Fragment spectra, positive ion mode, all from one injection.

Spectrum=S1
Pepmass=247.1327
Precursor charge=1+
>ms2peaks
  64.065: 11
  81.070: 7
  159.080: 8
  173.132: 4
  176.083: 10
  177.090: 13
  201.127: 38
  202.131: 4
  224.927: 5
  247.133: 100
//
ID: Fragments with one fitting formula: 173.132 C13H17+, 81.070 C6H9+. Observed at 3.2 min.

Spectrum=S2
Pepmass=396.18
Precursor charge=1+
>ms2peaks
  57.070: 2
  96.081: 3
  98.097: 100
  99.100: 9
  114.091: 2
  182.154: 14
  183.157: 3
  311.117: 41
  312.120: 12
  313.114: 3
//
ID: [M+H]+ of C18H26N4O4S; best candidate, uncertain: CC(C)CC(=O)N1CCCC(COc2cccc3c2C(N)=NS(=O)(=O)N3)C1. The selected precursor is its M+1 isotope peak. Confidence 0.58. Observed at 3.2 min.

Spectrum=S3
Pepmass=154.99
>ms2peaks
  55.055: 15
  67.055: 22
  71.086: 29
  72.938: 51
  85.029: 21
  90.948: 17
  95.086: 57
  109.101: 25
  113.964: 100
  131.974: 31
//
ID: Reads as iron adduct ion (FeC4H7N2O+). A better scan would help confirm this. Confidence 0.94. Observed at 3.3 min.

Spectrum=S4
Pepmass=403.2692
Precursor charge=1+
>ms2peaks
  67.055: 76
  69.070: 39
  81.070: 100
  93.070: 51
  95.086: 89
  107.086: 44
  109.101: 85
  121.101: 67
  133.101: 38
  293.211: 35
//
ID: Fragments with one fitting formula: 109.101 C8H13+, 107.086 C8H11+, 95.086 C7H11+, 93.070 C7H9+, 81.070 C6H9+, 69.070 C5H9+, 67.055 C5H7+. Observed at 3.2 min.

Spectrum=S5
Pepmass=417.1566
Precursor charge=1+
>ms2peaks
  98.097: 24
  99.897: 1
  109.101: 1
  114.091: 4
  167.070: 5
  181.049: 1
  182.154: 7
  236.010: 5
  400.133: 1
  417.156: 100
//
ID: Fragments with one fitting formula: 114.091 C6H12NO+, 98.097 C6H12N+. Observed at 3.2 min.

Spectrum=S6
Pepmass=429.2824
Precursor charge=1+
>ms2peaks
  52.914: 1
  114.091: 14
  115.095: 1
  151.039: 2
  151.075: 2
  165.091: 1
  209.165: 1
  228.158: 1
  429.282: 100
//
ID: Fragments with one fitting formula: 114.091 C6H12NO+. Observed at 3.3 min.

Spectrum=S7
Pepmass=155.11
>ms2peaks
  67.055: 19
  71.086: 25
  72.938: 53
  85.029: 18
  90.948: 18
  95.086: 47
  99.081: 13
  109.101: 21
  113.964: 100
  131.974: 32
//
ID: Unknown. Observed at 3.2 min.

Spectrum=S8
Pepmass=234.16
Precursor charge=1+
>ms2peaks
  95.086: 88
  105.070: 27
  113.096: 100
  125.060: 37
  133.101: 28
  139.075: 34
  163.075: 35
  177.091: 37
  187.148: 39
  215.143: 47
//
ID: Fragments with one fitting formula: 113.096 C7H13O+, 105.070 C8H9+, 95.086 C7H11+. Observed at 3.2 min.

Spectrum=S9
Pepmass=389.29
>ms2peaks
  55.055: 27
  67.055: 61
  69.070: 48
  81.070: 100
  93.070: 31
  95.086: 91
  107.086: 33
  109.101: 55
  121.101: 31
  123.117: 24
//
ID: Fragments with one fitting formula: 109.101 C8H13+, 107.086 C8H11+, 95.086 C7H11+, 93.070 C7H9+, 81.070 C6H9+, 69.070 C5H9+, 67.055 C5H7+, 55.055 C4H7+. Observed at 3.3 min.

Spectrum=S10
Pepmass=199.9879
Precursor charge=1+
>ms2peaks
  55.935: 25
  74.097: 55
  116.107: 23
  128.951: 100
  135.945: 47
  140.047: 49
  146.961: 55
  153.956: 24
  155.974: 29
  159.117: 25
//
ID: Reads as iron adduct ion (FeC5H8N2O3+). Confidence 0.96. Observed at 3.3 min.

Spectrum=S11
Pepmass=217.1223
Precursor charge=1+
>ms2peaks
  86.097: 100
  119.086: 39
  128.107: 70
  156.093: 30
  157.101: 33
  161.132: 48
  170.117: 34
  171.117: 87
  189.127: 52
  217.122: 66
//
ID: Fragments with one fitting formula: 171.117 C13H15+, 161.132 C12H17+, 157.101 C12H13+, 119.086 C9H11+, 86.097 C5H12N+. Observed at 3.3 min.

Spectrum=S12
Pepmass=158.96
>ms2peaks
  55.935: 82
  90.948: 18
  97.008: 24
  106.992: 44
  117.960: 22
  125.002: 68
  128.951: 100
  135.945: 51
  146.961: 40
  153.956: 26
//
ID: Reads as inorganic or metal-containing ion. Confidence 0.80. Observed at 3.2 min.

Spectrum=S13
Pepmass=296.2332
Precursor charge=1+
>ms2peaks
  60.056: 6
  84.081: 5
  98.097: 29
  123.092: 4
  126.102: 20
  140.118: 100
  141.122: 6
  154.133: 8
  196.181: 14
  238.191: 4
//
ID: Fragments with one fitting formula: 140.118 C7H14N3+, 126.102 C6H12N3+, 98.097 C6H12N+. Observed at 3.2 min.

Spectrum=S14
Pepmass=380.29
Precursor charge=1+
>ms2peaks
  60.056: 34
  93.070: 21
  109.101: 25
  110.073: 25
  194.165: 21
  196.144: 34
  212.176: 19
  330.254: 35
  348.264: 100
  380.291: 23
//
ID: Fragments with one fitting formula: 109.101 C8H13+, 93.070 C7H9+. Observed at 3.2 min.

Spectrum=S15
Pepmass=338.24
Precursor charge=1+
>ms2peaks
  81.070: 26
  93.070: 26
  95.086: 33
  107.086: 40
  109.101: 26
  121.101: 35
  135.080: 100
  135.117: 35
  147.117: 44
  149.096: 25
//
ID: Best ion formula, uncertain: C20H33O4+. The selected precursor is its M+1 isotope peak. Confidence 0.69. Observed at 3.2 min.

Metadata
Sample origin: Euphorbiaceae
Instrument: Q-Exactive Plus
Study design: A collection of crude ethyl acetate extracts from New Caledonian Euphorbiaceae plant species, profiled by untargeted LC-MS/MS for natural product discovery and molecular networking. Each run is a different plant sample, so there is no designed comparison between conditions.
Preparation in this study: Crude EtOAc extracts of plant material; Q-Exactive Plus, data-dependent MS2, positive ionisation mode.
Run details: extract: ethyl acetate; material: plant crude extract; setting: New Caledonia; method: Q-Exactive Plus, ddMS2, positive mode
Project: New Caledonian Euphorbiaceae part1
